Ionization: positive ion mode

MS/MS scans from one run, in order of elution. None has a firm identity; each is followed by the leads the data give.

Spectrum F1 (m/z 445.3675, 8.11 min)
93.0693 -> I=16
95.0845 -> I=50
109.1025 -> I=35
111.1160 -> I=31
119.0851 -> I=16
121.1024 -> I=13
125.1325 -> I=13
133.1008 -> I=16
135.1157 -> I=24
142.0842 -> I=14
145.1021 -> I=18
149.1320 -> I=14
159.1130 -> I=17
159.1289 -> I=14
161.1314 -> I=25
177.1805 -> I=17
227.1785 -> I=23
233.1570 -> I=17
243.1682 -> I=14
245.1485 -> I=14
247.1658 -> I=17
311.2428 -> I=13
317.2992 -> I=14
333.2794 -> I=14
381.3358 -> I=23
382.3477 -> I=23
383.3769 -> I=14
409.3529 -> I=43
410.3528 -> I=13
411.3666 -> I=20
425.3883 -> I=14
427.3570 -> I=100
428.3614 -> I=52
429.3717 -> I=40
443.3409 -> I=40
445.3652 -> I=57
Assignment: The ion is C29H49O3+.

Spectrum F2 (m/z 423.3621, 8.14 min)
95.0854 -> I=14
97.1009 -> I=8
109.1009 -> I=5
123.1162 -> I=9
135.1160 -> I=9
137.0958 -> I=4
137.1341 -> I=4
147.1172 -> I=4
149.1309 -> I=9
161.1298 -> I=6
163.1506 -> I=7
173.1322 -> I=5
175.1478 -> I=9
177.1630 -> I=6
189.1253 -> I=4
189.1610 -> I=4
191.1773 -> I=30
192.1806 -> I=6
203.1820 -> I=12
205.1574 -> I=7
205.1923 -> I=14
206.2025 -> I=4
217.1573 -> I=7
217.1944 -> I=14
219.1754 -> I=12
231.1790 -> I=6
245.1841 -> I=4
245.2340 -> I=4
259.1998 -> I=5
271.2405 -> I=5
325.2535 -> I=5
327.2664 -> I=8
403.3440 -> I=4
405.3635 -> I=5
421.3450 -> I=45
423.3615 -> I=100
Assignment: The ion is C30H47O+. A better scan would help confirm this.

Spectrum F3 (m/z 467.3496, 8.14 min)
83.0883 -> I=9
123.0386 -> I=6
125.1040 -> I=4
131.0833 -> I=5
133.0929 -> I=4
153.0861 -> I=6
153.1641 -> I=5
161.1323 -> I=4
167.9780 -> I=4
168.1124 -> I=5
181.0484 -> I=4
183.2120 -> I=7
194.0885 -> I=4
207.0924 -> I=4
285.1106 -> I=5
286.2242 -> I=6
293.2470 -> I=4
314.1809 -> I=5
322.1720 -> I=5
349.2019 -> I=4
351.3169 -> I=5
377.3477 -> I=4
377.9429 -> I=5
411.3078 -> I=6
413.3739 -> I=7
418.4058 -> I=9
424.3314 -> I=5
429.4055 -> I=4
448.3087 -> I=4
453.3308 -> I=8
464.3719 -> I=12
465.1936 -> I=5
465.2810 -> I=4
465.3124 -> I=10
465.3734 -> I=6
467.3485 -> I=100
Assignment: Ion formula probably C29H48NaO3+. Another ion of the same compound would help confirm this.

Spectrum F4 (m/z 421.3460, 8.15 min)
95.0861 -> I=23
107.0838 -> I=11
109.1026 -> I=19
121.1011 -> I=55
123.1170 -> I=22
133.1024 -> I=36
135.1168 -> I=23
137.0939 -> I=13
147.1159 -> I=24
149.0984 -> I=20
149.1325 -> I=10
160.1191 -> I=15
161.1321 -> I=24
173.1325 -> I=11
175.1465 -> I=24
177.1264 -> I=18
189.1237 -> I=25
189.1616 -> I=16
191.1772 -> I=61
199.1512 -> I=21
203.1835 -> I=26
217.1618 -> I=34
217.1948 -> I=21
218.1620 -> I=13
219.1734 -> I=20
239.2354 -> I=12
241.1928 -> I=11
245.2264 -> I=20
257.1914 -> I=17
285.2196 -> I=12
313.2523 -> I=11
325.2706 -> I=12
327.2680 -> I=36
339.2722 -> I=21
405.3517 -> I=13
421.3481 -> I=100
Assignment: The ion is C30H45O+.

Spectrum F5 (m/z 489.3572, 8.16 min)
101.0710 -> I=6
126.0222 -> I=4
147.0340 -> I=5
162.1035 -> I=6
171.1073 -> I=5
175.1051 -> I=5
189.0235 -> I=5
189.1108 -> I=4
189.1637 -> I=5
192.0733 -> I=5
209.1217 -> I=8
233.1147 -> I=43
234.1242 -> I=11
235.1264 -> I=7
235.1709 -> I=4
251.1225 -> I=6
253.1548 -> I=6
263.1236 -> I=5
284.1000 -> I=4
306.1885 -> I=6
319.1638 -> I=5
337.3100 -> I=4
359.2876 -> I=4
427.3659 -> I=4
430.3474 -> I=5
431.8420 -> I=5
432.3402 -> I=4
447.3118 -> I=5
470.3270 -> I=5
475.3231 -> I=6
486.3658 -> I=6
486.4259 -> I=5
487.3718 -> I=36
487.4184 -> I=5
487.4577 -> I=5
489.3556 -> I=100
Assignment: Ion formula probably C30H49O5+.

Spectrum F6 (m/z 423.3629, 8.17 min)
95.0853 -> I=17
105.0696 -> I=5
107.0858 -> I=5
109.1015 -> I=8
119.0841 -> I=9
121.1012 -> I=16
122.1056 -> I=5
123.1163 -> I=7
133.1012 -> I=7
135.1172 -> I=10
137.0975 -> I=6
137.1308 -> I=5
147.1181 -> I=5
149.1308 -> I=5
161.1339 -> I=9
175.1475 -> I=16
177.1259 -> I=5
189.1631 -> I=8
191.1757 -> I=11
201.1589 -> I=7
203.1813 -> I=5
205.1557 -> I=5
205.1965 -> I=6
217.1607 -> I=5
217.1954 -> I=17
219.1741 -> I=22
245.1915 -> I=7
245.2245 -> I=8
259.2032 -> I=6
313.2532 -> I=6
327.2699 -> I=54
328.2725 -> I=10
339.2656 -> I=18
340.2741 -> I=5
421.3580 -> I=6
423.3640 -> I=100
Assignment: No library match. Formula: undetermined. Small ions: 135.1172 C10H15+, 133.1012 C10H13+, 123.1163 C9H15+, 121.1012 C9H13+, 109.1015 C8H13+, 107.0858 C8H11+, 105.0696 C8H9+, 95.0853 C7H11+.

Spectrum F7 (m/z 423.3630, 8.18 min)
95.0857 -> I=7 C7H11+
107.0853 -> I=6 C8H11+
109.1008 -> I=10 C8H13+
110.1037 -> I=3
121.1011 -> I=13 C9H13+
123.1166 -> I=3 C9H15+
133.1015 -> I=5 C10H13+
135.1166 -> I=6 C10H15+
137.0944 -> I=2
137.1317 -> I=5 C10H17+
147.1178 -> I=7
149.1321 -> I=5 C11H17+
159.1154 -> I=3
161.1307 -> I=3
163.1491 -> I=3
175.1482 -> I=6 C13H19+
179.1805 -> I=3
189.1635 -> I=5 C14H21+
191.1770 -> I=7
193.1575 -> I=7 C13H21O+
201.1670 -> I=4
203.1797 -> I=8 C15H23+
205.1610 -> I=3
205.1962 -> I=8
217.1543 -> I=3
217.1953 -> I=15 C16H25+
219.1751 -> I=17
231.2090 -> I=4
245.1873 -> I=4
245.2259 -> I=4 C18H29+ (C12H18O lost)
259.2060 -> I=5 C18H27O+ (C12H20 lost)
313.2538 -> I=5
327.2685 -> I=54 C23H35O+ (C7H12 lost)
328.2741 -> I=9
339.2679 -> I=18 C24H35O+ (C6H12 lost)
423.3617 -> I=100 precursor
Assignment: Likely formula C30H46O ([M+H]+, ion C30H47O+). Estimated probability 0.84.

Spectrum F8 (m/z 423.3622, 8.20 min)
95.0859 -> I=8 C7H11+
107.0859 -> I=5 C8H11+
109.1008 -> I=10 C8H13+
119.0854 -> I=5 C9H11+
121.1008 -> I=14 C9H13+
123.1159 -> I=7 C9H15+
133.1008 -> I=5 C10H13+
135.1166 -> I=7 C10H15+
137.1323 -> I=4 C10H17+
147.1157 -> I=7 C11H15+
149.1308 -> I=4
159.1161 -> I=3 C12H15+
161.1316 -> I=7 C12H17+
175.1480 -> I=7 C13H19+
177.1266 -> I=3 C12H17O+
191.1800 -> I=6 C14H23+
193.1593 -> I=6 C13H21O+
201.1640 -> I=4 C15H21+
203.1808 -> I=6
205.1593 -> I=4 C14H21O+
205.1948 -> I=9 C15H25+
217.1948 -> I=11 C16H25+
219.1744 -> I=21 C15H23O+
220.1777 -> I=3
231.2110 -> I=3 C17H27+ (C13H20O lost)
241.1956 -> I=4 C18H25+ (C12H22O lost)
245.1920 -> I=5
245.2250 -> I=5 C18H29+ (C12H18O lost)
259.2036 -> I=4
271.2405 -> I=4 C20H31+ (C10H16O lost)
327.2670 -> I=53 C23H35O+ (C7H12 lost)
328.2713 -> I=12
339.2682 -> I=15 C24H35O+ (C6H12 lost)
340.2715 -> I=4
405.3512 -> I=3 C30H45+ (H2O lost)
423.3621 -> I=100 precursor
Assignment: Likely formula C30H46O ([M+H]+, ion C30H47O+). Estimated probability 0.85.

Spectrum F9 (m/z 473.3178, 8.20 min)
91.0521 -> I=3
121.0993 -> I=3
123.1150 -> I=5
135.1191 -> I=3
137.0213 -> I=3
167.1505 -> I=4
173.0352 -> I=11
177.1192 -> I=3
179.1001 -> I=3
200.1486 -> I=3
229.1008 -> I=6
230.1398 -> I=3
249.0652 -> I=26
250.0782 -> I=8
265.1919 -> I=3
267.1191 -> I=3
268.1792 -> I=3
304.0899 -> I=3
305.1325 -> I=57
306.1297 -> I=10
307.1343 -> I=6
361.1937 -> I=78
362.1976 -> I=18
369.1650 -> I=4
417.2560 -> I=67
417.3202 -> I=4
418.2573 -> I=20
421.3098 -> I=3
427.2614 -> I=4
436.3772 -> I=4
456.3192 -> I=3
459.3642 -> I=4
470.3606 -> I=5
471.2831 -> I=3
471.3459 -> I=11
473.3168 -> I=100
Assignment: Ion formula probably C31H41N2O2+. A better scan would help confirm this.

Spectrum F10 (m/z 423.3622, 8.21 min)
95.0850 -> I=6 C7H11+
107.0860 -> I=4 C8H11+
109.1013 -> I=8 C8H13+
111.1167 -> I=4 C8H15+
119.0859 -> I=6 C9H11+
121.1009 -> I=10 C9H13+
123.1146 -> I=4
133.1006 -> I=6 C10H13+
135.1143 -> I=6
137.1305 -> I=4
147.1163 -> I=7 C11H15+
149.1312 -> I=6
159.1159 -> I=5 C12H15+
163.1110 -> I=3 C11H15O+
163.1494 -> I=3
175.1487 -> I=9 C13H19+
177.1624 -> I=4
189.1595 -> I=4
191.1760 -> I=4
193.1572 -> I=3
201.1632 -> I=6 C15H21+
203.1806 -> I=4
205.1945 -> I=10 C15H25+
217.1934 -> I=9
219.1730 -> I=18 C15H23O+
231.2111 -> I=5 C17H27+ (C13H20O lost)
245.1906 -> I=3 C17H25O+ (C13H22 lost)
245.2272 -> I=4
259.2049 -> I=5 C18H27O+ (C12H20 lost)
259.2422 -> I=3 C19H31+ (C11H16O lost)
285.2535 -> I=3
313.2486 -> I=4
327.2685 -> I=44 C23H35O+ (C7H12 lost)
328.2720 -> I=11
339.2682 -> I=21 C24H35O+ (C6H12 lost)
423.3621 -> I=100 precursor
Assignment: Likely formula C30H46O ([M+H]+, ion C30H47O+). Estimated probability 0.84.

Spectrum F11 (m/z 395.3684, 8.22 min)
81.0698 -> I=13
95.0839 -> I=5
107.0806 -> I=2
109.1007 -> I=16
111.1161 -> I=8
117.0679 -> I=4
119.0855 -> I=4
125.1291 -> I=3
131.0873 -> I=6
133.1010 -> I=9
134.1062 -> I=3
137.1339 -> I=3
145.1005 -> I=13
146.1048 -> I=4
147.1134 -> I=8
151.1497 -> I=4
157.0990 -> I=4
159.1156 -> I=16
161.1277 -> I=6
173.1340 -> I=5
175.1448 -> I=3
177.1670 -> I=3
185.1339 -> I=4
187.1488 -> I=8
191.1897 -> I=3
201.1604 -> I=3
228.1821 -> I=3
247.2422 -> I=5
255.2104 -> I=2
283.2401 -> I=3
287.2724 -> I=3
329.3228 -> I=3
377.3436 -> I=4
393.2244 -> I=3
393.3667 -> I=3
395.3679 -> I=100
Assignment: The ion is C29H47+. A better scan would help confirm this.

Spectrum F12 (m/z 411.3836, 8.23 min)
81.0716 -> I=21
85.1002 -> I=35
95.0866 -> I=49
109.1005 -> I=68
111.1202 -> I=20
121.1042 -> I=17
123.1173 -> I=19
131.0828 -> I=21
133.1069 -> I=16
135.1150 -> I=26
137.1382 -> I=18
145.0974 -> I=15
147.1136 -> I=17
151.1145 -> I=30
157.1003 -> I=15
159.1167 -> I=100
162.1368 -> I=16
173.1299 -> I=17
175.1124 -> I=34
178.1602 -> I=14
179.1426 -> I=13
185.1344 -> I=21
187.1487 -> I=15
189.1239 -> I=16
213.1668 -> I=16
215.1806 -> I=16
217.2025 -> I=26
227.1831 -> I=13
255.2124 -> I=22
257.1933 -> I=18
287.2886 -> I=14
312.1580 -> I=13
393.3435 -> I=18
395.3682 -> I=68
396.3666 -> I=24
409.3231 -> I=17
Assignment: Ion formula probably C26H51O3+. Much of the strong signal is not assigned to this ion.

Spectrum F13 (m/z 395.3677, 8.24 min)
81.0697 -> I=6 C6H9+
83.0866 -> I=1
85.1030 -> I=2
95.0844 -> I=2
97.1006 -> I=3 C7H13+
99.1164 -> I=1 C7H15+
105.0699 -> I=2 C8H9+
107.0853 -> I=2 C8H11+
109.1000 -> I=1 C8H13+
111.1152 -> I=3
119.0838 -> I=1
123.1164 -> I=3 C9H15+
125.1305 -> I=1
131.0852 -> I=3 C10H11+
133.1005 -> I=6 C10H13+
143.0833 -> I=1
145.1016 -> I=10 C11H13+
146.1029 -> I=1
147.1156 -> I=4 C11H15+
157.1020 -> I=2
159.1160 -> I=9 C12H15+
161.1324 -> I=3 C12H17+
173.1329 -> I=4 C13H17+
185.1309 -> I=1
187.1469 -> I=2 C14H19+
199.1484 -> I=2 C15H19+ (C14H28 lost)
201.1637 -> I=2 C15H21+ (C14H26 lost)
213.1637 -> I=2 C16H21+ (C13H26 lost)
227.1801 -> I=2 C17H23+ (C12H24 lost)
241.1932 -> I=2
247.2416 -> I=2 C18H31+ (C11H16 lost)
255.2118 -> I=3
275.2733 -> I=2 C20H35+ (C9H12 lost)
289.2936 -> I=1
301.2849 -> I=1
395.3671 -> I=100 precursor
Assignment: Ion formula probably C29H47+. Class: Steroids and steroid derivatives. Estimated probability 0.88.
Chance of each structure: Ikshusterol, CCC(CCC(C)C1CCC2C3C(O)C=C4CC(O)CCC4(C)C3CCC12C)C(C)C as [M+H-2H2O]+ 0.19 | Stigmast-4-ene-3,6-diol, CCC(CCC(C)C1CCC2C3CC(O)C4=CC(O)CCC4(C)C3CCC12C)C(C)C as [M+H-2H2O]+ 0.04 | CCC(CCC(C)C1CCC2C3C=CC4=CC=CCC4(C)C3CCC12C)C(C)C as [M+H]+ 0.04 | none of these 0.73

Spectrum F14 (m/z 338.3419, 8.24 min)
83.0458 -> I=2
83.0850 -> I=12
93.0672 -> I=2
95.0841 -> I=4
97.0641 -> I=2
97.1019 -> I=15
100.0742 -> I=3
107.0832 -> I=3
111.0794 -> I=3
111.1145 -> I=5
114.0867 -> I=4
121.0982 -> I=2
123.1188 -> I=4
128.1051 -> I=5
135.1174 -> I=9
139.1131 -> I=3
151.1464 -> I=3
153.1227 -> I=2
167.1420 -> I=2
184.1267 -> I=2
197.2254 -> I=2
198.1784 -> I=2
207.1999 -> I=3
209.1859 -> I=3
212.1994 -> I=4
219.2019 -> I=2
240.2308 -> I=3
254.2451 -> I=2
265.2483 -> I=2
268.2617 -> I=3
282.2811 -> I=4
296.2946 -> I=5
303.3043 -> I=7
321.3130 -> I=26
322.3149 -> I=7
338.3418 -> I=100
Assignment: The ion is C22H44NO+. A better scan would help confirm this.

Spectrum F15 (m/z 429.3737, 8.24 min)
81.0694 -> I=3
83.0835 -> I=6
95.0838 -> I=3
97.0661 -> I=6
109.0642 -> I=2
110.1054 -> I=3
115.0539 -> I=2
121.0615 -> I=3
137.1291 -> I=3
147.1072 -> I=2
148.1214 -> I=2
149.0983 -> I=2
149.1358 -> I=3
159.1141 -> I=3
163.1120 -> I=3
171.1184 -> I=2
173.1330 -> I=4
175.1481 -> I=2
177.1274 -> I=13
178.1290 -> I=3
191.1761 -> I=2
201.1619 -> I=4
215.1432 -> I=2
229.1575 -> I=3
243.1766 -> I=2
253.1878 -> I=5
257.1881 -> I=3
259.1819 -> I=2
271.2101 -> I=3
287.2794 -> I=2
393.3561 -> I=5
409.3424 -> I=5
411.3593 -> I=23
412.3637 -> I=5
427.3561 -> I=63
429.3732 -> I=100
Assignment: Ion formula probably C29H49O2+.

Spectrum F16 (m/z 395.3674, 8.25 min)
81.0695 -> I=10 C6H9+
83.0854 -> I=3 C6H11+
85.1011 -> I=2 C6H13+
93.0682 -> I=2
95.0846 -> I=3 C7H11+
97.0992 -> I=1
107.0862 -> I=2 C8H11+
109.1013 -> I=3 C8H13+
111.1202 -> I=2
117.0683 -> I=2
119.0856 -> I=3 C9H11+
121.1005 -> I=1 C9H13+
123.1168 -> I=2 C9H15+
131.0844 -> I=3 C10H11+
133.1012 -> I=7 C10H13+
145.1008 -> I=11 C11H13+
147.1156 -> I=6 C11H15+
157.0993 -> I=3
159.1174 -> I=10 C12H15+
161.1322 -> I=4 C12H17+
165.1613 -> I=2
173.1325 -> I=3 C13H17+
175.1444 -> I=1
199.1490 -> I=3
201.1628 -> I=2 C15H21+ (C14H26 lost)
213.1597 -> I=2
215.1811 -> I=1
227.1794 -> I=3 C17H23+ (C12H24 lost)
241.1931 -> I=4
247.2442 -> I=2
255.2098 -> I=3 C19H27+ (C10H20 lost)
261.2580 -> I=1 C19H33+ (C10H14 lost)
283.2408 -> I=2 C21H31+ (C8H16 lost)
287.2690 -> I=1
289.2874 -> I=3 C21H37+ (C8H10 lost)
395.3674 -> I=100 precursor
Assignment: Ion formula probably C29H47+. Estimated probability 0.88.
Chance of each structure: Ikshusterol, CCC(CCC(C)C1CCC2C3C(O)C=C4CC(O)CCC4(C)C3CCC12C)C(C)C as [M+H-2H2O]+ 0.19 | Stigmast-4-ene-3,6-diol, CCC(CCC(C)C1CCC2C3CC(O)C4=CC(O)CCC4(C)C3CCC12C)C(C)C as [M+H-2H2O]+ 0.04 | CCC(CCC(C)C1CCC2C3C=CC4=CC=CCC4(C)C3CCC12C)C(C)C as [M+H]+ 0.04 | none of these 0.73
